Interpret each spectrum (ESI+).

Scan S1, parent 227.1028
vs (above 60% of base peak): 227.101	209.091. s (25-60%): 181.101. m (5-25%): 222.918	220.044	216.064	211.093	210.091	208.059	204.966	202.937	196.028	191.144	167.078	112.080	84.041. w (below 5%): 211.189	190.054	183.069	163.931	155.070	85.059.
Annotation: Best ion formula, uncertain: C10H15N2O4+. A better scan would help confirm this. Estimated probability 0.79. Elutes at 41 s.
Peaks: m/z 227.101 precursor | m/z 209.091 C10H13N2O3+ (loss of H2O) | m/z 155.070 C8H11O3+ (loss of C2H4N2O)

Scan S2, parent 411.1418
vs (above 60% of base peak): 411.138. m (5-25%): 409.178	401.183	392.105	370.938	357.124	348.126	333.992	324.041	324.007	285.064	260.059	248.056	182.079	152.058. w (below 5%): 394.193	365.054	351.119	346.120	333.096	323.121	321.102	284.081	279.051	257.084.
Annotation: Losses from the precursor: C2H4O2 to 351.119, C6H6 to 333.096. No formula scored well. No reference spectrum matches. Elutes at 48 s.

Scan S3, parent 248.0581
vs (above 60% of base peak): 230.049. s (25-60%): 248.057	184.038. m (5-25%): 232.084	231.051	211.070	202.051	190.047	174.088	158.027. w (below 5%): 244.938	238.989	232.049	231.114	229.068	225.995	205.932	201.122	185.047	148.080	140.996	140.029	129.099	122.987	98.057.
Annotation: Best ion formula, uncertain: C9H14NO5S+. A better scan would help confirm this. Estimated probability 0.79. Elutes at 49 s.
Peaks: m/z 248.057 precursor | m/z 230.049 C9H12NO4S+ (loss of H2O) | m/z 202.051 C8H12NO3S+ (loss of CH2O2) | m/z 158.027 C6H8NO2S+ (loss of C3H6O3)

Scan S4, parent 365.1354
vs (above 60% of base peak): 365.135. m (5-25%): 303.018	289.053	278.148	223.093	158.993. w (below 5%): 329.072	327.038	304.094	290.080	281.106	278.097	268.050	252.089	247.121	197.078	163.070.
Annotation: The ion is C20H22NaO5+. Another ion of the same compound would help confirm this. Elutes at 75 s.

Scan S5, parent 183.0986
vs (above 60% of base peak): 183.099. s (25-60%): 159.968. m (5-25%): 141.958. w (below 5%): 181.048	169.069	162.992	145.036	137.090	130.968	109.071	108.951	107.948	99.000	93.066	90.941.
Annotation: Reads as inorganic or metal-containing ion. A better scan would help confirm this. Estimated probability 0.78. Elutes at 88 s.

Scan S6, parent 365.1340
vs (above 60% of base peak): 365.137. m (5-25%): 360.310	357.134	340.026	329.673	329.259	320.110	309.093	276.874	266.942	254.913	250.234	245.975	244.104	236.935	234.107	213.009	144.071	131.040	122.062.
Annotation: The ion is C20H22NaO5+. Another ion of the same compound would help confirm this. Elutes at 101 s.

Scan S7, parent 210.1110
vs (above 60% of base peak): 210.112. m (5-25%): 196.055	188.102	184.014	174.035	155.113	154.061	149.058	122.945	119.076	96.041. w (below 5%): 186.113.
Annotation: The ion is C11H16NO3+. A better scan would help confirm this. Elutes at 121 s.

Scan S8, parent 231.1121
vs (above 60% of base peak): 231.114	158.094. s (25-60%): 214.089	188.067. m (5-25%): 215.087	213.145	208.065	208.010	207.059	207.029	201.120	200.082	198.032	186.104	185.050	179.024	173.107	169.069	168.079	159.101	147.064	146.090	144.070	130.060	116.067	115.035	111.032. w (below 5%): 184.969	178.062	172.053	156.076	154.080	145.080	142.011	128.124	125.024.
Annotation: The ion is C13H15N2O2+. Much of the strong signal is not assigned to this ion. Elutes at 130 s.

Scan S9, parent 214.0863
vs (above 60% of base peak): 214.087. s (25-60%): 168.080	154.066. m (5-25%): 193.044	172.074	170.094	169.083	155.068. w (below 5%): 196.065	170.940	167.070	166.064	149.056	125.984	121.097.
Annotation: Ion C13H12NO2+, likely [M+H]+ of C13H11NO2; structure open. A better scan would help confirm this. Estimated probability 0.82. Elutes at 131 s.
Peaks: m/z 214.087 precursor | m/z 172.074 C11H10NO+ (loss of C2H2O) | m/z 168.080 C12H10N+ (loss of CH2O2) | m/z 166.064 C12H8N+ (loss of CH4O2) | m/z 154.066 C11H8N+ (loss of C2H4O2)

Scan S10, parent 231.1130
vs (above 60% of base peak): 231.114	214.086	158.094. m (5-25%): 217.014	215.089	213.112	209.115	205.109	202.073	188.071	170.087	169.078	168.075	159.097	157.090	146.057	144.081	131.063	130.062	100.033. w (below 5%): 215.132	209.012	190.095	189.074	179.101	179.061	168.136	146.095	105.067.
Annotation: The ion is C13H15N2O2+. A better scan would help confirm this. Elutes at 141 s.

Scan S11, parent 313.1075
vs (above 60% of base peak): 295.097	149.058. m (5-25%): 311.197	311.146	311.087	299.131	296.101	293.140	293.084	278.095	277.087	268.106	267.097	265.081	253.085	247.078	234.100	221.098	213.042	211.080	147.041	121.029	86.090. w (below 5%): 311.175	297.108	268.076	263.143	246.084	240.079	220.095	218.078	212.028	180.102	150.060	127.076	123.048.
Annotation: Ion C18H17O5+, likely [M+H]+ of C18H16O5; structure open. Estimated probability 0.76. Elutes at 165 s.
Peaks: m/z 295.097 C18H15O4+ (loss of H2O) | m/z 277.087 C18H13O3+ (loss of 2 H2O) | m/z 253.085 C16H13O3+ (loss of C2H4O2) | m/z 149.058 C9H9O2+ (loss of C9H8O3) | m/z 127.076 C7H11O2+ (loss of C11H6O3) | m/z 121.029 C7H5O2+ (loss of C11H12O3)

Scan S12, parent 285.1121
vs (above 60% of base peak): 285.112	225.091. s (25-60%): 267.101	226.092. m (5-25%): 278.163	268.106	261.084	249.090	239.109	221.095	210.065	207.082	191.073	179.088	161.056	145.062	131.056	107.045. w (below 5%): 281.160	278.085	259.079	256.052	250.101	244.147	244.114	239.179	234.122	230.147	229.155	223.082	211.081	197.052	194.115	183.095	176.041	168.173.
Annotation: Best ion formula, uncertain: C17H17O4+. A better scan would help confirm this. Estimated probability 0.76. Elutes at 167 s.
Peaks: m/z 285.112 precursor | m/z 267.101 C17H15O3+ (loss of H2O) | m/z 249.090 C17H13O2+ (loss of 2 H2O) | m/z 225.091 C15H13O2+ (loss of C2H4O2) | m/z 221.095 C16H13O+ (loss of CH2O2 + H2O)

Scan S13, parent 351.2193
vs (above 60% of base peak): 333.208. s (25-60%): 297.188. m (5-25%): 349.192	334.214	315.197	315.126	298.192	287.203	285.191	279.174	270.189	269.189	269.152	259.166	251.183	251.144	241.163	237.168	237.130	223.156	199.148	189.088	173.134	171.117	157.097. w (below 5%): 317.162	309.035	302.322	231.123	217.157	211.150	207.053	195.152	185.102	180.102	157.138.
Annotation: Ion C20H31O5+, likely [M+H]+ of C20H30O5; structure open. Estimated probability 0.76. Elutes at 170 s.
Peaks: m/z 333.208 C20H29O4+ (loss of H2O) | m/z 315.197 C20H27O3+ (loss of 2 H2O) | m/z 279.174 C20H23O+ (loss of H8O4) | m/z 269.189 C19H25O+ (loss of CH6O4) | m/z 269.152 C18H21O2+ (loss of C2H10O3) | m/z 259.166 C17H23O2+ (loss of C3H8O3) | m/z 251.183 C12H27O5+ (loss of C8H4) | m/z 251.144 C18H19O+ (loss of C2H12O4) | m/z 237.168 C11H25O5+ (loss of C9H6) | m/z 231.123 C11H19O5+ (loss of C9H12) | m/z 217.157 C15H21O+ (loss of C5H10O4) | m/z 199.148 C15H19+ (loss of C5H12O5) | m/z 189.088 C12H13O2+ (loss of C8H18O3) | m/z 171.117 C13H15+ (loss of C7H16O5)

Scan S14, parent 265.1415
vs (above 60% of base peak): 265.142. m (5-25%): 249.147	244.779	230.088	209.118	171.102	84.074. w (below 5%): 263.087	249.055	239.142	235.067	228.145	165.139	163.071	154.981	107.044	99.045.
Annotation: The ion is C15H21O4+. A better scan would help confirm this. Elutes at 171 s.

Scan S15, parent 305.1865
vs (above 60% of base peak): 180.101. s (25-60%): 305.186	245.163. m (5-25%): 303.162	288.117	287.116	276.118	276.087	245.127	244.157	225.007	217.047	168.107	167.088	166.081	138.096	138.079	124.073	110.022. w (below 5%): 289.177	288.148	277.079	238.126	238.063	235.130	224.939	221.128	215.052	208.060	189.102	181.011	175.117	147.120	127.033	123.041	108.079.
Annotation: The ion is C17H25N2O3+. A better scan would help confirm this. Estimated probability 0.96. Elutes at 171 s.
Peaks: m/z 305.186 precursor | m/z 245.163 C15H21N2O+ (loss of C2H4O2) | m/z 245.127 C14H17N2O2+ (loss of C3H8O) | m/z 235.130 C14H19O3+ (loss of C3H6N2) | m/z 221.128 C12H17N2O2+ (loss of C5H8O) | m/z 189.102 C11H13N2O+ (loss of C6H12O2) | m/z 180.101 C10H14NO2+ (loss of C7H11NO) | m/z 110.022 C5H4NO2+ (loss of C12H21NO)

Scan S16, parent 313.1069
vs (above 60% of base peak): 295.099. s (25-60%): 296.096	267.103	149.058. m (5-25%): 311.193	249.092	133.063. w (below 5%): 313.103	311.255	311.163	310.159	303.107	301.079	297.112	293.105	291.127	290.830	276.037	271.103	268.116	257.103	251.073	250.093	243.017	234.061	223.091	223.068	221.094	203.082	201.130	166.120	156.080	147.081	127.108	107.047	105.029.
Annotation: The ion is C18H17O5+. A better scan would help confirm this. Elutes at 171 s.

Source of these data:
Sample origin: Homo sapiens
Acquired on: maXis
Study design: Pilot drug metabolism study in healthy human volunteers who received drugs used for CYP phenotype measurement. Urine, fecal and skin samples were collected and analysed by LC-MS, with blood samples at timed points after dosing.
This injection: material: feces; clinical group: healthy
Data set: DrugMetabolism
Repository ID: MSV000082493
